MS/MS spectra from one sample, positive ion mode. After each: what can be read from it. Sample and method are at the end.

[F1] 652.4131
652.4123 -> 100 = C28H62NO15+ (precursor)
637.3840 -> 3
636.3896 -> 14
635.3846 -> 44 = C28H59O15+ (NH3 lost)
592.3708 -> 1
591.3569 -> 1
441.2677 -> 1
353.2159 -> 1
309.1884 -> 4
265.1634 -> 2
221.1362 -> 2
177.1121 -> 5
133.0843 -> 12
Result: Ion formula probably C28H62NO15+. The call may need more than this one scan. Confidence 0.61. RT = 255 s.
Possible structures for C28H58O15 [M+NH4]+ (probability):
- HO-PEG14-OH, OCCOCCOCCOCCOCCOCCOCCOCCOCCOCCOCCOCCOCCOCCO (0.42)
- not listed (0.58)

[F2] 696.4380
696.4380 -> 100 = C30H66NO16+ (precursor)
681.4173 -> 2
680.4117 -> 14
679.4116 -> 31 = C30H63O16+ (NH3 lost)
661.4065 -> 1
485.2973 -> 1
441.2713 -> 1
397.2390 -> 2
353.2192 -> 2
265.1635 -> 1
221.1355 -> 3
219.1247 -> 1
177.1123 -> 8
175.0934 -> 1
134.0875 -> 2
133.0852 -> 22
131.0713 -> 2
117.0902 -> 2 = C6H13O2+
Result: Tentatively HO-PEG15-OH, OCCOCCOCCOCCOCCOCCOCCOCCOCCOCCOCCOCCOCCOCCOCCO (C30H62O16, [M+NH4]+). Likely class: Organooxygen compounds. A better scan would help confirm this. Confidence 0.56. RT = 259 s.
Possible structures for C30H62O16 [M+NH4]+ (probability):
- HO-PEG15-OH, OCCOCCOCCOCCOCCOCCOCCOCCOCCOCCOCCOCCOCCOCCOCCO (0.56)
- CCOC(O)COCCOCCOCCOCCOCCOCCOCCOCCOCCOCCOCCOCCOCCO (0.03)
- not listed (0.41)

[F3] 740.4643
740.4646 -> 100 = C32H70NO17+ (precursor)
726.4772 -> 1
725.4370 -> 2
724.4385 -> 11
723.4383 -> 22 = C32H67O17+ (NH3 lost)
485.3027 -> 1
442.2674 -> 1
353.2225 -> 2
309.1924 -> 3
221.1347 -> 2
219.1239 -> 2 = C10H19O5+
177.1117 -> 5
134.0864 -> 4
133.0857 -> 16
131.0668 -> 3
Result: Ion formula probably C32H70NO17+. The call may need more than this one scan. Confidence 0.53. RT = 264 s.
Possible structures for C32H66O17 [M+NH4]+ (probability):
- HO-PEG16-OH, OCCOCCOCCOCCOCCOCCOCCOCCOCCOCCOCCOCCOCCOCCOCCOCCO (0.29)
- not listed (0.71)

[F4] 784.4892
784.4886 -> 100 = C34H74NO18+ (precursor)
769.4617 -> 3
768.4650 -> 7
767.4634 -> 18 = C34H71O18+ (NH3 lost)
503.2959 -> 3
459.2714 -> 3
177.1072 -> 3
175.0986 -> 3 = C11H13NO+•
135.0900 -> 3
133.0863 -> 16
Result: Tentatively HO-PEG17-OH, OCCOCCOCCOCCOCCOCCOCCOCCOCCOCCOCCOCCOCCOCCOCCOCCOCCO (C34H70O18, [M+NH4]+). Likely class: Organooxygen compounds. Confidence 0.51. RT = 266 s.
Possible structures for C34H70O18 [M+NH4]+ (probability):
- HO-PEG17-OH, OCCOCCOCCOCCOCCOCCOCCOCCOCCOCCOCCOCCOCCOCCOCCOCCOCCO (0.51)
- not listed (0.49)

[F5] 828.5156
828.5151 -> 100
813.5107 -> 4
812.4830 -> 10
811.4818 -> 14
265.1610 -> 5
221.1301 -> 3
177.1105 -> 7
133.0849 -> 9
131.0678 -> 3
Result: Ion formula probably C36H78NO19+. The call may need more than this one scan. RT = 271 s

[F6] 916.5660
916.5660 -> 100 = C40H86NO21+ (precursor)
900.5325 -> 8 = C39H82NO21+ (CH4 lost)
899.5264 -> 9
177.1136 -> 18
175.0961 -> 6 = C8H15O4+
133.0858 -> 12
Result: Ion formula probably C40H86NO21+. Confidence 0.75. RT = 277 s

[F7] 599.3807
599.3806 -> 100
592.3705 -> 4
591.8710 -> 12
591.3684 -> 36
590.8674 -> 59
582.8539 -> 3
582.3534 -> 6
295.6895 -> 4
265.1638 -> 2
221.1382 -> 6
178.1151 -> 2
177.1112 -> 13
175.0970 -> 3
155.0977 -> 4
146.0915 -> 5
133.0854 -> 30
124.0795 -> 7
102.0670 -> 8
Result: Mass differences fit NH3 to 582.3534. RT = 292 s

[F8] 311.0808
311.0810 -> 100 = C12H15N4O4S+ (precursor)
309.1896 -> 2
245.1026 -> 6 = C12H13N4O2+ (H2O2S lost)
173.0585 -> 8
172.0511 -> 3 = C9H6N3O+
159.0597 -> 3
157.0775 -> 4
157.0454 -> 2
157.0176 -> 2 = C4H5N4OS+
156.0763 -> 31 = C6H10N3O2+
156.0113 -> 10 = C6H6NO2S+
155.0716 -> 3
154.0592 -> 7
141.0524 -> 2
109.0473 -> 4
108.0436 -> 11 = C6H6NO+
Result: [M+H]+ of C12H14N4O4S, probably Sulfadimethoxine, COc1cc(NS(=O)(=O)c2ccc(N)cc2)nc(OC)n1. Likely class: Benzene and substituted derivatives. Confidence 0.75. RT = 296 s.
Possible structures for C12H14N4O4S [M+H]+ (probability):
- Sulfadimethoxine, COc1cc(NS(=O)(=O)c2ccc(N)cc2)nc(OC)n1 (0.75)
- sulphamoprine, COc1cc(OC)nc(NS(=O)(=O)c2ccc(N)cc2)n1 (0.09)
- Sulfadoxine, COc1ncnc(NS(=O)(=O)c2ccc(N)cc2)c1OC (0.05)
- not listed (0.11)

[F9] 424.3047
409.2799 -> 10
407.2773 -> 12 = C24H39O5+ (NH3 lost)
390.2690 -> 20
389.2671 -> 64 = C24H37O4+ (H2O + NH3 lost)
372.2592 -> 15
371.2579 -> 54 = C24H35O3+ (2 H2O + NH3 lost)
354.2502 -> 34
353.2477 -> 100 = C24H33O2+ (H9NO3 lost)
335.2359 -> 40 = C24H31O+ (H11NO4 lost)
311.2114 -> 9
307.2394 -> 11
285.1832 -> 10
271.1694 -> 15
245.1537 -> 30
225.1614 -> 9
199.1443 -> 12
197.1291 -> 13
145.0992 -> 10
Result: Tentatively 7-Ketodeoxycholic acid, CC(CCC(=O)O)C1CCC2C3C(=O)CC4CC(O)CCC4(C)C3CC(O)C12C (C24H38O5, [M+NH4]+). Likely class: Steroids and steroid derivatives. Confidence 0.64. RT = 359 s.
Possible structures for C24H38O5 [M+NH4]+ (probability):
- 7-Ketodeoxycholic acid, CC(CCC(=O)O)C1CCC2C3C(=O)CC4CC(O)CCC4(C)C3CC(O)C12C (0.64)
- not listed (0.36)

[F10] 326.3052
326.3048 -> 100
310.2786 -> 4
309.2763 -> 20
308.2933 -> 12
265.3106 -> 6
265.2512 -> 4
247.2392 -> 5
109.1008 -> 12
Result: The ion is C20H40NO2+. RT = 566 s

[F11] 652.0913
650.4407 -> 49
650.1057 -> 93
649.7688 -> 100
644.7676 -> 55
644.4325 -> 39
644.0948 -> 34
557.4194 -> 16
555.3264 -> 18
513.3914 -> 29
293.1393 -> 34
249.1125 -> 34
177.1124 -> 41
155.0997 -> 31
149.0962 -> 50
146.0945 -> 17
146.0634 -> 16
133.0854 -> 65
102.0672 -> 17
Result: By mass alone: 149.0962 C10H13O+. RT = 740 s

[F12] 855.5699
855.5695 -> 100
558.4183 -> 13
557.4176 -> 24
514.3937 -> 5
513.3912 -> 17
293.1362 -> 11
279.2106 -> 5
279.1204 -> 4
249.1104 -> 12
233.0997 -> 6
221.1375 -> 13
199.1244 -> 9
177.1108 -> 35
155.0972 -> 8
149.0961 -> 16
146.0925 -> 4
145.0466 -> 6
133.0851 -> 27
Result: Not annotated. RT = 745 s

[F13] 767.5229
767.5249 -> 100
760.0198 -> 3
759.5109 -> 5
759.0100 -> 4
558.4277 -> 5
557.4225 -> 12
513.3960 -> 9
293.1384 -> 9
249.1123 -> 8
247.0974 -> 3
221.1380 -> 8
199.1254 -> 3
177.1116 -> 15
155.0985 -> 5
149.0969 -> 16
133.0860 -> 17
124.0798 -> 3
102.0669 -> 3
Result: By mass alone: 149.0969 C10H13O+. RT = 751 s

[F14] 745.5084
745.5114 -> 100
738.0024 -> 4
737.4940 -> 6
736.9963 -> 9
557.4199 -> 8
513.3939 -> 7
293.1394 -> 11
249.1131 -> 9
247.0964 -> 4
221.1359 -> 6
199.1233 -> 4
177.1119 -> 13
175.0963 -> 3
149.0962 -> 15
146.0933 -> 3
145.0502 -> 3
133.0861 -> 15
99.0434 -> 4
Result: By mass alone: 149.0962 C10H13O+. RT = 752 s

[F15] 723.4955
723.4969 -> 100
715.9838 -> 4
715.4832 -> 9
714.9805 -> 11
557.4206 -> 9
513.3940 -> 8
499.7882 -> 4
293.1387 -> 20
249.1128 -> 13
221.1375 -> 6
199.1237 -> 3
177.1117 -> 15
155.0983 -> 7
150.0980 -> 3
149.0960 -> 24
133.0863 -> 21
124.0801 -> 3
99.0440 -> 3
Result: Formula candidates: C41H72O8P+ (score 0.24, explains 75%). RT = 755 s

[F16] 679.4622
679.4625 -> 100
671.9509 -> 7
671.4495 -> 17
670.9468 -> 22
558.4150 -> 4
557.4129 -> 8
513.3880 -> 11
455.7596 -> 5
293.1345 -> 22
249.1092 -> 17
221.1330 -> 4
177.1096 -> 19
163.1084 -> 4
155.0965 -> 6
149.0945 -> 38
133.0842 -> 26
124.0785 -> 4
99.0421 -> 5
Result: No confident match or formula. RT = 760 s

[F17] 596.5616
299.2566 -> 8 = C18H35O3+
298.2814 -> 23
297.2792 -> 100 = C19H37O2+
266.2566 -> 13
265.2530 -> 25 = C18H33O+
247.2421 -> 27 = C18H31+
213.1835 -> 8 = C13H25O2+
191.1767 -> 7
163.1464 -> 18
153.1265 -> 6 = C10H17O+
149.1308 -> 10
139.1110 -> 8 = C9H15O+
137.1324 -> 9 = C10H17+
135.1156 -> 14
125.1290 -> 7
123.1150 -> 8
121.1012 -> 17 = C9H13+
109.1026 -> 6
Result: Ion C37H74NO4+, likely [M+NH4]+ of C37H70O4; structure open. Confidence 0.79. RT = 811 s

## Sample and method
Organism or sample type: Homo sapiens
Instrument: maXis
Study design: Fecal samples from people with cystic fibrosis were profiled by LC-MS for GNPS analysis.
Clinical group: cystic fibrosis
Material: feces
Project: CF Fecal study
MassIVE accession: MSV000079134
